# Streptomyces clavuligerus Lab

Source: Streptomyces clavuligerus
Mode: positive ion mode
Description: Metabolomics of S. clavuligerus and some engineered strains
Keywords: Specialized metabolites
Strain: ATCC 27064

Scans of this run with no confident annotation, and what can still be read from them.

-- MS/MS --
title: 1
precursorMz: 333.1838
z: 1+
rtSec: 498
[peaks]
(70.0658, 39) [C4H8N+]  (72.0815, 18) [C4H10N+]  (81.0705, 21) [C6H9+]  (84.0814, 41) [C5H10N+]  (85.0653, 100) [C5H9O+]
(86.0969, 30) [C5H12N+]  (95.0860, 20) [C7H11+]  (107.0859, 35) [C8H11+]  (113.0600, 17) [C6H9O2+]  (121.1013, 32) [C9H13+]
(123.1170, 28) [C9H15+]  (147.1168, 24) [C11H15+]  (149.1329, 18) [C11H17+]  (158.0600, 21) [C10H8NO+]  (165.1274, 82) [C11H17O+]
(177.1273, 18) [C12H17O+]  (195.1386, 23) [C12H19O2+]  (333.1829, 68) [C15H29N2O4S+ precursor]
Interpretation: Tentative composition C15H29N2O4S+.

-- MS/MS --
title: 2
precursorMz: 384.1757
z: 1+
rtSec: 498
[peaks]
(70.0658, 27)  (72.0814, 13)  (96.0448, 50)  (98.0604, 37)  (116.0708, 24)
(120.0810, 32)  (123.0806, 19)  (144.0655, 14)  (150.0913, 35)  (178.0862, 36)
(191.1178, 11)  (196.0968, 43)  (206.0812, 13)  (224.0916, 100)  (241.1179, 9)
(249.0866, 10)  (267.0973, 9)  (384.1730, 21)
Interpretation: Tentative formulas, best first: C17H26N3O7+ (91% of fragment height). Top candidate: [M+H]+ of C17H25N3O7. Under C17H26N3O7+: peaks explained: 267.0973 C12H15N2O5+, 249.0866 C12H13N2O4+, 241.1179 C11H17N2O4+, 224.0916 C11H14NO4+, 206.0812 C11H12NO3+, 196.0968 C10H14NO3+, 191.1178 C11H15N2O+, 178.0862 C10H12NO2+, 150.0913 C9H12NO+, 144.0655 C6H10NO3+, 123.0806 C8H11O+, 120.0810 C8H10N+, 116.0708 C5H10NO2+, 98.0604 C5H8NO+, 96.0448 C5H6NO+, 72.0814 C4H10N+, 70.0658 C4H8N+.

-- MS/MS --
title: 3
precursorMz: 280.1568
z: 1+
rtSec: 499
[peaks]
(81.0704, 21) [C6H9+]  (88.0220, 69) [C3H6NS+]  (102.0375, 6) [C4H8NS+]  (102.0553, 5) [C4H8NO2+]  (123.1169, 8) [C9H15+]
(128.0706, 9) [C6H10NO2+]  (134.0270, 100) [C4H8NO2S+]  (141.1273, 15) [C9H17O+]  (196.0650, 15) [C6H14NO4S+]  (219.1853, 5)
(220.0600, 4)  (262.1458, 13)  (262.1794, 13)  (263.1749, 4)  (280.1562, 26) [C12H26NO4S+ precursor]
Interpretation: Ion C12H26NO4S+, likely [M+H]+ of C12H25NO4S; structure open.

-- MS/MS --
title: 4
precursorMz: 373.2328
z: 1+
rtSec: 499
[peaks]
(70.0658, 34) [C4H8N+]  (84.0813, 100) [C5H10N+]  (86.0970, 58) [C5H12N+]  (130.0653, 24) [C9H8N+]  (130.0862, 19) [C6H12NO2+]
(132.0808, 60) [C9H10N+]  (136.0617, 21)  (159.0916, 70) [C10H11N2+]  (170.0600, 48) [C11H8NO+]  (187.0867, 29) [C11H11N2O+]
(188.0706, 29) [C11H10NO2+]  (216.1127, 33)  (224.1433, 17) [C16H18N+]  (244.1080, 38)  (252.1382, 23)
(312.1592, 21)  (315.1701, 43)  (339.1695, 17)
Interpretation: Tentative composition C18H33N2O6+. The call may need more than this one scan.
Chance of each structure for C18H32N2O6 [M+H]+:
  0.23 O=C(O)CCCCC(=O)NCCCCCCNC(=O)CCCCC(=O)O
  0.77 not listed

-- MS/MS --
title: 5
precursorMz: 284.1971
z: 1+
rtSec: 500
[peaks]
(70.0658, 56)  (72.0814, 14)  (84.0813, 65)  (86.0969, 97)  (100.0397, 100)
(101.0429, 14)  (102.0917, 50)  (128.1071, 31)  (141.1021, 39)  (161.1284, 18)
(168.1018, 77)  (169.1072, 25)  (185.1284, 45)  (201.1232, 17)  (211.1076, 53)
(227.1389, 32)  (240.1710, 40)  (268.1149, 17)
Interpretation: Tentative formulas, best first: C14H26N3O3+ (77% of fragment height). Small ions: 161.1284 C7H17N2O2+, 141.1021 C7H13N2O+, 128.1071 C7H14NO+, 102.0917 C5H12NO+, 100.0397 C4H6NO2+, 86.0969 C5H12N+, 84.0813 C5H10N+. Often a marker: 86.0969 (leucine or isoleucine immonium), 84.0813 (lysine or pipecolate immonium); isomers are possible.

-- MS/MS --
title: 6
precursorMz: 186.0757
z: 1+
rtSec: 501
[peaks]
(70.0658, 14) [C4H8N+]  (84.0449, 18) [C4H6NO+]  (85.0290, 21) [C4H5O2+]  (86.0970, 17) [C5H12N+]  (98.0605, 15) [C5H8NO+]
(99.0445, 17) [C5H7O2+]  (100.0397, 27) [C4H6NO2+]  (108.0448, 16) [C6H6NO+]  (112.0396, 18) [C5H6NO2+]  (114.0552, 32) [C5H8NO2+]
(126.0551, 100) [C6H8NO2+]  (138.0550, 38) [C7H8NO2+]  (140.0706, 60) [C7H10NO2+]  (144.0657, 19) [C6H10NO3+]  (154.0499, 28) [C7H8NO3+]
(168.0653, 17) [C8H10NO3+]  (168.1015, 12)  (186.0757, 72) [C8H12NO4+ precursor]
Interpretation: Ion C8H12NO4+, likely [M+H-2H2O]+ of C8H15NO6; structure open. A better scan would help confirm this.
Chance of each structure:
  0.20 N-acetylglucosamine, CC(=O)NC1C(O)OC(CO)C(O)C1O as [M+H-2H2O]+
  0.16 N-Acetyl-D-Mannosamine, CC(=O)NC(C=O)C(O)C(O)C(O)CO as [M+H-2H2O]+
  0.06 CC(=O)NC1C2OCC(O2)C(O)C1O as [M+H-H2O]+
  0.03 2-Acetamidoglucal, CC(=O)NC1=COC(CO)C(O)C1O as [M+H-H2O]+
  0.55 not listed

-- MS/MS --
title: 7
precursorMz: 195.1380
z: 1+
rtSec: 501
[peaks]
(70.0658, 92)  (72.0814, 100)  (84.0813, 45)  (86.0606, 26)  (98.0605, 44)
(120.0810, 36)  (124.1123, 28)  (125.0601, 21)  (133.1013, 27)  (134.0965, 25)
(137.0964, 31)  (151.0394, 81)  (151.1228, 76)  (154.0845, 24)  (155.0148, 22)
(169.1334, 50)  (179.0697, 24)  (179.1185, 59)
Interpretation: Small ions: 151.1228 C9H15N2+, 137.0964 C9H13O+, 134.0965 C9H12N+, 133.1013 C10H13+, 125.0601 C7H9O2+, 124.1123 C8H14N+, 120.0810 C8H10N+. Often a marker: 120.0810 (phenylalanine immonium); isomers are possible.

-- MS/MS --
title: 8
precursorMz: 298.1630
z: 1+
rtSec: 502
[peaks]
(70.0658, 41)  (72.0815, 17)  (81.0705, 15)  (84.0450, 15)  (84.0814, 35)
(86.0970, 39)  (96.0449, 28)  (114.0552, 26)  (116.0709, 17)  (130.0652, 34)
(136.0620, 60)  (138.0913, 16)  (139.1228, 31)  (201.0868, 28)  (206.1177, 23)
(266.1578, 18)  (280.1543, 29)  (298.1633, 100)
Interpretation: Small ions: 139.1228 C8H15N2+, 138.0913 C8H12NO+, 136.0620 C5H6N5+, 130.0652 C9H8N+, 116.0709 C5H10NO2+, 114.0552 C5H8NO2+, 96.0449 C5H6NO+, 86.0970 C5H12N+, 84.0814 C5H10N+, 84.0450 C4H6NO+. Often a marker: 136.0620 (protonated adenine), 130.0652 (indole methylene), 86.0970 (leucine or isoleucine immonium); isomers are possible.
